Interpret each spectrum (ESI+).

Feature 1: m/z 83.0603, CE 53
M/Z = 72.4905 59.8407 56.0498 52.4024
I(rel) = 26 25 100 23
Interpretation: Likely formula C4H6N2 ([M+H]+, ion C4H7N2+). A better scan would help confirm this. (p = 0.71). RT = 1845 s.
Possible structures for C4H6N2 [M+H]+ (probability): 33% Fomepizole, Cc1cn[nH]c1 | 7% 1-Methylimidazole, Cn1ccnc1 | 3% 4-methylimidazole, Cc1cnc[nH]1 | 57% something else
Peak formulas, by exact mass: 56.0498: C3H6N+

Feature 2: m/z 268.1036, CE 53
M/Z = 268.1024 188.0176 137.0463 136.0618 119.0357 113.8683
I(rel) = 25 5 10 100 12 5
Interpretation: Likely Adenosine, Nc1ncnc2c1ncn2C1OC(CO)C(O)C1O (C10H13N5O4, [M+H]+). (p = 0.84). RT = 1846 s.
Possible structures for C10H13N5O4 [M+H]+ (probability): 84% Adenosine, Nc1ncnc2c1ncn2C1OC(CO)C(O)C1O | 16% something else
Peak formulas, by exact mass: 119.0357: C5H3N4+ | 136.0618: C5H6N5+ protonated adenine | 137.0463: C5H5N4O+ | 268.1024: C10H14N5O4+ precursor

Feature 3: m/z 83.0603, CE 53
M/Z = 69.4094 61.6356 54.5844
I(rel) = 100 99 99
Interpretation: The ion is C4H7N2+. A better scan would help confirm this. Some main peaks are unassigned, so the spectrum may be mixed. RT = 1855 s

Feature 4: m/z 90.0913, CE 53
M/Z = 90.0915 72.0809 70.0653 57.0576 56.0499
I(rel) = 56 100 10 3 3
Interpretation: Likely Dimethylethanolamine, CN(C)CCO (C4H11NO, [M+H]+). Class: Organonitrogen compounds. (p = 0.77). RT = 1845 s.
Possible structures for C4H11NO [M+H]+ (probability): 77% Dimethylethanolamine, CN(C)CCO | 23% something else
Peak formulas, by exact mass: 72.0809: C4H10N+ | 90.0915: C4H12NO+ precursor

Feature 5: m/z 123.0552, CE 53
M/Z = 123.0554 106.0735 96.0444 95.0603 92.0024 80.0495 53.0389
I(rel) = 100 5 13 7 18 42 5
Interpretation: Likely Nicotinamide, NC(=O)c1cccnc1 (C6H6N2O, [M+H]+). Class: Pyridines and derivatives. (p = 0.89). RT = 1849 s.
Possible structures for C6H6N2O [M+H]+ (probability): 89% Nicotinamide, NC(=O)c1cccnc1 | 4% Isonicotinamide, NC(=O)c1ccncc1 | 7% something else
Peak formulas, by exact mass: 53.0389: C4H5+ | 80.0495: C5H6N+ | 95.0603: C5H7N2+ | 96.0444: C5H6NO+ | 123.0554: C6H7N2O+ precursor

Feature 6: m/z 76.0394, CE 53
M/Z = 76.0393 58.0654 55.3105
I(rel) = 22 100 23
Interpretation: The ion is C2H6NO2+. A better scan would help confirm this. Some main peaks are unassigned, so the spectrum may be mixed. RT = 1852 s

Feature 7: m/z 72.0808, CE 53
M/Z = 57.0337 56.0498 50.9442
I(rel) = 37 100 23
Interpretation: The ion is C4H10N+. May be an in-source fragment. (p = 0.92). RT = 1845 s.
Peak formulas, by exact mass: 56.0498: C3H6N+

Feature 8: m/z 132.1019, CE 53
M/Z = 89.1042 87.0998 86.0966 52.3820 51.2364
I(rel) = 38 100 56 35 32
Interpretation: Likely formula C6H13NO2 ([M+H]+, ion C6H14NO2+). Some main peaks are unassigned, so the spectrum may be mixed. RT = 1842 s

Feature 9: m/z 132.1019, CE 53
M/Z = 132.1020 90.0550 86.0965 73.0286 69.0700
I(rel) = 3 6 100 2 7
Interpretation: [M+H]+ of C6H13NO2; a weak lead is Leucine, CC(C)CC(N)C(=O)O or something close to it. Class: Carboxylic acids and derivatives. (p = 0.55). RT = 1842 s.
Possible structures for C6H13NO2 [M+H]+ (probability): 39% Leucine, CC(C)CC(N)C(=O)O | 10% Isoleucine, CCC(C)C(N)C(=O)O | 51% something else
Peak formulas, by exact mass: 69.0700: C5H9+ | 86.0965: C5H12N+ | 90.0550: C3H8NO2+ | 132.1020: C6H14NO2+ precursor

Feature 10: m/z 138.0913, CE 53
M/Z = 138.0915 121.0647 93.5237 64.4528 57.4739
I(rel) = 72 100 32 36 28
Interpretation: The ion is C8H12NO+. A better scan would help confirm this. (p = 0.98). RT = 1839 s.
Peak formulas, by exact mass: 121.0647: C8H9O+ | 138.0915: C8H12NO+ precursor

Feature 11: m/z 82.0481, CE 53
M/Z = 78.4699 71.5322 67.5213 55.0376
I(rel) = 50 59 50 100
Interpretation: The ion is C4H5N2+. The selected precursor is its M+1 isotope peak. RT = 1845 s

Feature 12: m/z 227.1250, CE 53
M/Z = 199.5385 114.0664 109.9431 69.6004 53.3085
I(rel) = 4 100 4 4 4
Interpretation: The ion is C8H15N6O2+. A better scan would help confirm this. (p = 0.96). RT = 1858 s.
Peak formulas, by exact mass: 114.0664: C4H8N3O+

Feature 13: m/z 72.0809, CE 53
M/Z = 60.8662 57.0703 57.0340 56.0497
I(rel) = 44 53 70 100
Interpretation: Likely formula C4H9N ([M+H]+, ion C4H10N+). RT = 1859 s

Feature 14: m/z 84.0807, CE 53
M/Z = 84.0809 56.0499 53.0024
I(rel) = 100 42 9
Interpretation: Best ion formula, uncertain: C5H10N+. May be an in-source fragment. (p = 0.72) The spectrum may be mixed. RT = 1851 s.
Peak formulas, by exact mass: 56.0499: C3H6N+ | 84.0809: C5H10N+ precursor

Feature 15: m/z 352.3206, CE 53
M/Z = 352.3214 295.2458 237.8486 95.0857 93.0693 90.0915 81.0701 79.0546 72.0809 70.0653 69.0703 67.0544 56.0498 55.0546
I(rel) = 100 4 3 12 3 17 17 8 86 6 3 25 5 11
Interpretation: [M+H]+ of C22H41NO2; a weak lead is 2-(dimethylamino)ethyl (9Z,12Z)-octadeca-9,12-dienoate, CCCCCC=CCC=CCCCCCCCC(=O)OCCN(C)C or something close to it. Class: Fatty Acyls. (p = 0.55). RT = 1858 s.
Possible structures for C22H41NO2 [M+H]+ (probability): 55% 2-(dimethylamino)ethyl (9Z,12Z)-octadeca-9,12-dienoate, CCCCCC=CCC=CCCCCCCCC(=O)OCCN(C)C | 5% N-(1-hydroxybutan-2-yl)octadeca-9,12-dienamide, CCCCCC=CCC=CCCCCCCCC(=O)NC(CC)CO | 40% something else
Peak formulas, by exact mass: 55.0546: C4H7+ | 56.0498: C3H6N+ | 67.0544: C5H7+ | 69.0703: C5H9+ | 70.0653: C4H8N+ | 72.0809: C4H10N+ | 79.0546: C6H7+ | 81.0701: C6H9+ | 90.0915: C4H12NO+ | 95.0857: C7H11+ | 352.3214: C22H42NO2+ precursor

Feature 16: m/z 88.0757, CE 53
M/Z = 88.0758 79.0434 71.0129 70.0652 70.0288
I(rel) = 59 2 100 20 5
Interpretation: The ion is C4H10NO+. A better scan would help confirm this. Some main peaks are unassigned, so the spectrum may be mixed. The spectrum may be mixed. RT = 1858 s

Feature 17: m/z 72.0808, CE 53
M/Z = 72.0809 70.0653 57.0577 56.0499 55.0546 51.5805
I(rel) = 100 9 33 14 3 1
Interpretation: The ion is C4H10N+. (p = 1.00). RT = 1839 s.
Peak formulas, by exact mass: 55.0546: C4H7+ | 56.0499: C3H6N+ | 72.0809: C4H10N+ precursor

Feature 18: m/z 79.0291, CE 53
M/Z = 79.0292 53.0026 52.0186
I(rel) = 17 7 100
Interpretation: Likely formula C4H2N2 ([M+H]+, ion C4H3N2+). (p = 0.84). RT = 1855 s.
Peak formulas, by exact mass: 52.0186: C3H2N+ | 79.0292: C4H3N2+ precursor

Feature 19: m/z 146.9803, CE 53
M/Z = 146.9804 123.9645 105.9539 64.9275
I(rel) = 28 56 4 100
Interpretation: Reads as inorganic or metal-containing ion. (p = 0.80). RT = 1848 s

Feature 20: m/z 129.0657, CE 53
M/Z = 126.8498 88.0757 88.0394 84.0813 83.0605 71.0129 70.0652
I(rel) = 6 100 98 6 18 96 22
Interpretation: The ion is C5H9N2O2+. Class: Carboxylic acids and derivatives. (p = 1.00). RT = 1846 s.
Peak formulas, by exact mass: 70.0652: C4H8N+ | 71.0129: C3H3O2+ | 83.0605: C4H7N2+ | 88.0394: C3H6NO2+

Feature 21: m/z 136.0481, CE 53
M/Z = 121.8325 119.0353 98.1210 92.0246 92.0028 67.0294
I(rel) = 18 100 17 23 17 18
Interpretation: The ion is C4H7N3NaO+. This ion alone may not settle the call. The spectrum may be mixed. RT = 1852 s

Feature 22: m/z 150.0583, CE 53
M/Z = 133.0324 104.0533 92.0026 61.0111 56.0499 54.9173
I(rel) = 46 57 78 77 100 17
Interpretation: Neutral losses: NH3 to 133.0324, CH2O2 to 104.0533. Small ions: 56.0499 C3H6N+. No formula scored well. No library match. RT = 1845 s

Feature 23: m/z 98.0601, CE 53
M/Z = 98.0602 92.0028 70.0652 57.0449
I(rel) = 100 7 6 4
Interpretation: Best ion formula, uncertain: C5H8NO+. RT = 1859 s

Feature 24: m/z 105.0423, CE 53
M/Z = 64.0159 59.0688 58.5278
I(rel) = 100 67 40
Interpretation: Best ion formula, uncertain: C4H6N2Na+. RT = 1852 s

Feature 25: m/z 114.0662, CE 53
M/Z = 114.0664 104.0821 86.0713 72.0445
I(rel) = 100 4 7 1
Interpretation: Likely Creatinine, CN1CC(=O)NC1=N (C4H7N3O, [M+H]+). (p = 0.71). RT = 1858 s.
Possible structures (probability): 71% Creatinine, CN1CC(=O)NC1=N as [M+H]+ | 5% Creatine, CN(CC(=O)O)C(=N)N as [M+H-H2O]+ | 24% something else
Peak formulas, by exact mass: 72.0445: C3H6NO+ | 86.0713: C3H8N3+ | 114.0664: C4H8N3O+ precursor

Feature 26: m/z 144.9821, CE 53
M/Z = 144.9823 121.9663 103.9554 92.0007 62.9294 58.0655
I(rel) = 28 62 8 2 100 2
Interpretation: Reads as inorganic or metal-containing ion. (p = 0.80). RT = 1858 s

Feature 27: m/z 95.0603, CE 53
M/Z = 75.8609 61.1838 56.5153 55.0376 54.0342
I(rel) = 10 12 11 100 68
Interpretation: The ion is C5H7N2+. Some main peaks are unassigned, so the spectrum may be mixed. RT = 1842 s

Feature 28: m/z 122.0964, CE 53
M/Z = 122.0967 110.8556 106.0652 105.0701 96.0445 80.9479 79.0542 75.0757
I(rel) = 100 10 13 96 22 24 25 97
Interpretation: [M+H]+ of C8H11N; best candidate, uncertain: Phenethylamine, NCCc1ccccc1. RT = 1839 s

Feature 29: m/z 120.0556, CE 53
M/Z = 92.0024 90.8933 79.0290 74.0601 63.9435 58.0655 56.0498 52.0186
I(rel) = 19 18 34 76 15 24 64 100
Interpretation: The ion is C6H6N3+. A better scan would help confirm this. The spectrum may be mixed. RT = 1852 s

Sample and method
Instrument: Thermo Q Exactive Orbitrap
Run type: pooled QC
Sample metadata: sample source: Quality Control; chromatography: HILIC; Merck SeQuant ZIC-HILIC (150 x 2.1 mm, 5 µm); treatment group: Quality Control; material: Duodenum
Data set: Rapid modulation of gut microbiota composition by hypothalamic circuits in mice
